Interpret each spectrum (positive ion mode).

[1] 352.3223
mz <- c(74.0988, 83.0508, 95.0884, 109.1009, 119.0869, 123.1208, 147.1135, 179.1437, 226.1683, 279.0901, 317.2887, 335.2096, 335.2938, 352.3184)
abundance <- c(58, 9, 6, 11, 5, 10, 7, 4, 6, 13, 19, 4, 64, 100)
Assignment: Ion formula probably C22H42NO2+. tR 2.0 min.

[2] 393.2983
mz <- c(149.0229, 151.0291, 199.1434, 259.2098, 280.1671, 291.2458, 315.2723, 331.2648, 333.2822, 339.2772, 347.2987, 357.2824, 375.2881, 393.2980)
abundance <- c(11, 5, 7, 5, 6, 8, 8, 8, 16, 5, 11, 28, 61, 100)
assignment <- c("C8H5O3+", NA, NA, NA, NA, NA, NA, "C22H35O2+ (C2H6O2 lost)", NA, NA, NA, NA, "C24H39O3+ (H2O lost)", "C24H41O4+ (precursor)")
Assignment: Ion formula probably C24H41O4+. A better scan would help confirm this. tR 1.2 min.

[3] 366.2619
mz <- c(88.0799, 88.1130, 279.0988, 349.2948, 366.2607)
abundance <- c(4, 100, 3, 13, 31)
assignment <- c(NA, "C5H14N+", NA, NA, "C21H36NO4+ (precursor)")
Assignment: Ion formula probably C21H36NO4+. tR 1.5 min.
Candidates for C21H35NO4 [M+H]+, with the chance of each: 0.07 CCCCCCCCCCCCNC(Cc1ccc(O)c(O)c1)C(=O)O; 0.93 something else

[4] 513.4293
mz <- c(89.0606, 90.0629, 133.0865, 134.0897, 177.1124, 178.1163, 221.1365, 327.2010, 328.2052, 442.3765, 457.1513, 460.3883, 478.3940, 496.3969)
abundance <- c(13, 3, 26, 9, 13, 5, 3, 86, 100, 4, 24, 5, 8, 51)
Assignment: By mass alone: 133.0865 C6H13O3+, 89.0606 C4H9O2+. Commonly read as 133.0865 (polyethylene glycol unit), though other structures fit. tR 1.7 min.

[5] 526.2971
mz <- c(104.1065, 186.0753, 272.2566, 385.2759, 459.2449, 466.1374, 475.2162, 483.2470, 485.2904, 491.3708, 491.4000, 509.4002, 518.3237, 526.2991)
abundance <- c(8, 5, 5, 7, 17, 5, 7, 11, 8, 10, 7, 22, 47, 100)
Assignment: Neutral losses: C2H8NO4P to 385.2759. By mass alone: 104.1065 C5H14NO+. Commonly read as 104.1065 (choline), though other structures fit. tR 1.6 min.

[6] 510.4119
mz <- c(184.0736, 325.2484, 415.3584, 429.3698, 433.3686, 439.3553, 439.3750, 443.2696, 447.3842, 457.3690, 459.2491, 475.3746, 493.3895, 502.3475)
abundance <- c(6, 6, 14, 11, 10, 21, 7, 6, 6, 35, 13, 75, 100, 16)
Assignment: Formula candidates: C30H56NO5+ (68% of fragment height). Neutral losses: H2O + NH3 to 475.3746. tR 1.5 min.

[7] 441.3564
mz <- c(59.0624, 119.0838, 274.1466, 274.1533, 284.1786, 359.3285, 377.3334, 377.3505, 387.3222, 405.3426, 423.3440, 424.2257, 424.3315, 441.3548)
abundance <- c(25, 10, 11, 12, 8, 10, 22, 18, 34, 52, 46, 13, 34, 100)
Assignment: Neutral losses: NH3 to 424.3315, H2O to 423.3440. tR 1.2 min.

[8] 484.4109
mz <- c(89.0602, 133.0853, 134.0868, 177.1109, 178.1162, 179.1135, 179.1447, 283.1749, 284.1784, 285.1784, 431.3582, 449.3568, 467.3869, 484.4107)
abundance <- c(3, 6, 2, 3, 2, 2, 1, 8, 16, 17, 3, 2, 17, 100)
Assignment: Ion formula probably C25H56NO7+. The selected precursor is its M+2 isotope peak. tR 2.0 min.

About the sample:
Study organism: Homo sapiens
Run details: clinical group: Diabetic; method: reversed-phase LC-MS QTOF positive mode; neuropathy: Neuropathy
Study: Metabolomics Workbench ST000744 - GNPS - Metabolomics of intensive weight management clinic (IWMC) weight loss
